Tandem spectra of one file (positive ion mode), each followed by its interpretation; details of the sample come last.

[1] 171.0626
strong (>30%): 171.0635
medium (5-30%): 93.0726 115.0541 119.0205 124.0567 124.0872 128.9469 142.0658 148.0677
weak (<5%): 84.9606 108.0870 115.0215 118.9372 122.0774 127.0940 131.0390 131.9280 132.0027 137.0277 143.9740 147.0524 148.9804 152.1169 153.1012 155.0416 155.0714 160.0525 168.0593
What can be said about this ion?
No annotation. Retention time: 1.4 min.

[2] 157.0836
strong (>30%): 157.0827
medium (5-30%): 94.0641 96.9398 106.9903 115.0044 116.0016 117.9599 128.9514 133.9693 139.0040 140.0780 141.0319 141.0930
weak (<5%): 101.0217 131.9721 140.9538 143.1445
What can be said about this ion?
Losses from the precursor: C4H8 to 101.0217. Low-mass fragments fit 94.0641 C6H8N+. Retention time: 2.4 min.

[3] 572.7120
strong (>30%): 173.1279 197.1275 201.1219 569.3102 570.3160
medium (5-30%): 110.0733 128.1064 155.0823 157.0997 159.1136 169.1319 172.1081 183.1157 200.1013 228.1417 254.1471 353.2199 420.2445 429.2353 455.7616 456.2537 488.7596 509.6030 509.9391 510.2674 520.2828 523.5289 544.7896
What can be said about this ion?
Low-mass fragments fit 173.1279 C8H17N2O2+, 128.1064 C7H14NO+. Retention time: 2.6 min.

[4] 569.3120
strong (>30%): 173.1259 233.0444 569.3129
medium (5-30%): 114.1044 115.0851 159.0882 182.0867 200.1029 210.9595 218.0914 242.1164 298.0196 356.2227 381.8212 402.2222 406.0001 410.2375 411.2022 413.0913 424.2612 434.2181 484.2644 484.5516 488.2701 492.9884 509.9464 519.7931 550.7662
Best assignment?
Best ion formula, uncertain: C24H50NaO13+. This ion alone may not settle the call. Some main peaks are unassigned, so the spectrum may be mixed. Retention time: 2.6 min.

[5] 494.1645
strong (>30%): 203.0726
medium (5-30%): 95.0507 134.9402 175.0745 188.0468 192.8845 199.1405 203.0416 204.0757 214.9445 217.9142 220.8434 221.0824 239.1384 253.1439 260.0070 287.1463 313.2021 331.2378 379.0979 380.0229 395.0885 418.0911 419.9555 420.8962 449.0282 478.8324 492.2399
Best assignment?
Best ion formula, uncertain: C23H28NO11+. (p = 0.53). Retention time: 3.1 min.
Fragment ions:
m/z 175.0745 C11H11O2+
m/z 203.0726 C15H9N+•
m/z 221.0824 C15H11NO+•
m/z 380.0229 C15H10NO11+

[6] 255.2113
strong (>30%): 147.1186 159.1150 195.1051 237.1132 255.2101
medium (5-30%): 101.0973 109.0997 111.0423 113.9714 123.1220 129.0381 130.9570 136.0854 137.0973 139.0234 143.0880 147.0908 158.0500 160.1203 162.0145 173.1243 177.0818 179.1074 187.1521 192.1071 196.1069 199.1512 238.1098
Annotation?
Best ion formula, uncertain: C19H27+. May be an in-source fragment. Some main peaks are unassigned, so the spectrum may be mixed. Retention time: 4.0 min.

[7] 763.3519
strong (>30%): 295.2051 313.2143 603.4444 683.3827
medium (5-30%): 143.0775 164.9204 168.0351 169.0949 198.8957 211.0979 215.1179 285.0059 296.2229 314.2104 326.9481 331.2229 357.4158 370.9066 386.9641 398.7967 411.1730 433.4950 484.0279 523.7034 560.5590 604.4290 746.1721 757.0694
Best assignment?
Best ion formula, uncertain: C38H60NaO10S2+. This ion alone may not settle the call. Some main peaks are unassigned, so the spectrum may be mixed. Retention time: 4.7 min.

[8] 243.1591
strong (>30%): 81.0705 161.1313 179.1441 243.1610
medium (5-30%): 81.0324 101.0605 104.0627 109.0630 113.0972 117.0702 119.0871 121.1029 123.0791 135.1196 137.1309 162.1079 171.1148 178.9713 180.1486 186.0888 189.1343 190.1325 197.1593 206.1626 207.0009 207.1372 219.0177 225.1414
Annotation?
Best ion formula, uncertain: C13H23O4+. Retention time: 4.9 min.

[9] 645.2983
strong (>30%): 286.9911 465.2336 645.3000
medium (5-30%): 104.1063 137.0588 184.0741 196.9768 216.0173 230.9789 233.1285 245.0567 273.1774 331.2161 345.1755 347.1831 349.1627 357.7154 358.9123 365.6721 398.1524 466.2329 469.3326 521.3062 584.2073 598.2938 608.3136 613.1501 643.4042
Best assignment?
Losses from the precursor: C6H12O6 to 465.2336. Low-mass fragments fit 104.1063 C5H14NO+. Retention time: 8.2 min.

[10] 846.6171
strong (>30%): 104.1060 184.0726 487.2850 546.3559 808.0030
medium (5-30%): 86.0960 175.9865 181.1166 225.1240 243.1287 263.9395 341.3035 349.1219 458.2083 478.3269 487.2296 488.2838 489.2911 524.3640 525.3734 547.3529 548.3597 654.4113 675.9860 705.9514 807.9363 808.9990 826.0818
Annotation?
Low-mass fragments fit 104.1060 C5H14NO+, 86.0960 C5H12N+. Commonly read as 104.1060 (choline), though other structures fit. Retention time: 8.3 min.

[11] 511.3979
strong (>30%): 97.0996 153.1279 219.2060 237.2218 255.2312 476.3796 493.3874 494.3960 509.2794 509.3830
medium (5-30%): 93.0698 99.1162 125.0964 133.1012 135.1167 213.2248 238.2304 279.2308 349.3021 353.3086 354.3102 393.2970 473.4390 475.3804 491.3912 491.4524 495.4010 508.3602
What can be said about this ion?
Losses from the precursor: H2O to 493.3874, HF to 491.3912. Low-mass fragments fit 135.1167 C10H15+, 133.1012 C10H13+, 99.1162 C7H15+, 93.0698 C7H9+. Retention time: 9.3 min.

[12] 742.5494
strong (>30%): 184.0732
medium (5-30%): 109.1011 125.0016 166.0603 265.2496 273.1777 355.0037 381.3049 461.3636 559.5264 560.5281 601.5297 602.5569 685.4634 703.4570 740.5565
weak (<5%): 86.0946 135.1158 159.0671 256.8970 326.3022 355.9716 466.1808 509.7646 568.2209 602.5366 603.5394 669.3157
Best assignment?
Losses from the precursor: C2H8NO4P to 601.5297. Low-mass fragments fit 109.1011 C8H13+. Retention time: 14.3 min.

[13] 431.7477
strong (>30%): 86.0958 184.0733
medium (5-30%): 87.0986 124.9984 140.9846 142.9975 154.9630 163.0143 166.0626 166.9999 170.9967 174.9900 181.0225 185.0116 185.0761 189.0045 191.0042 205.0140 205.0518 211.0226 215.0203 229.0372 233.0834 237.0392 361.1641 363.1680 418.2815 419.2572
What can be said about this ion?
Low-mass fragments fit 142.9975 C5H3O5+, 86.0958 C5H12N+. Retention time: 14.7 min.

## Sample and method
Organism: Homo sapiens
Instrument: maXis 4G
Preparation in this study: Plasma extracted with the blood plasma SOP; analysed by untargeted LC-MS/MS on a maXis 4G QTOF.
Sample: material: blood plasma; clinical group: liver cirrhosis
Dataset: Nobel twin study blood plasma
Keywords: blood, serum, twins, NAFLD, Cirrhosis
